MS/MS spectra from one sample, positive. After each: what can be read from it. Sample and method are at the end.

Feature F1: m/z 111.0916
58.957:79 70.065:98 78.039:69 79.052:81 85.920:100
Composition C6H11N2+; not identified further. Much of the strong signal is not assigned to this ion. Retention time: 3280 s.

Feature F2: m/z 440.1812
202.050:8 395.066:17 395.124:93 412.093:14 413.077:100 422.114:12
Ion C23H26N3O6+, likely [M+H]+ of C23H25N3O6; structure open. Retention time: 3318 s.

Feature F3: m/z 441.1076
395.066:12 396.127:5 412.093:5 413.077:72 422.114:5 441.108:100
Tentative composition C25H17N2O6+. Retention time: 3325 s.
Ranked candidates for C25H16N2O6 [M+H]+: CCOC(=O)c1ccc(N2C(=O)c3ccc(-c4nc5ccccc5c(=O)o4)cc3C2=O)cc1 (9%) | CCOC(=O)c1cccc(N2C(=O)c3ccc(-c4nc5ccccc5c(=O)o4)cc3C2=O)c1 (in silico) (4%) | none of these (87%)
Annotated peaks: 413.077: C23H13N2O6+ loss of C2H4 | 441.108: C25H17N2O6+ (precursor)

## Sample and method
Source given for the study: environmental samples
Acquired on: LTQ Orbitrap Velos Pro
Preparation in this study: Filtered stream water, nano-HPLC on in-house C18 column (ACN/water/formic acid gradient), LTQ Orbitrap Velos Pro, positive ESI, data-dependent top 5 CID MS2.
Sample metadata: time: day 21; treatment: DBNPA biocide; setting: Laurel stream; material: stream water; microcosm type: abiotic; health: hydraulic fracturing impacted
Project: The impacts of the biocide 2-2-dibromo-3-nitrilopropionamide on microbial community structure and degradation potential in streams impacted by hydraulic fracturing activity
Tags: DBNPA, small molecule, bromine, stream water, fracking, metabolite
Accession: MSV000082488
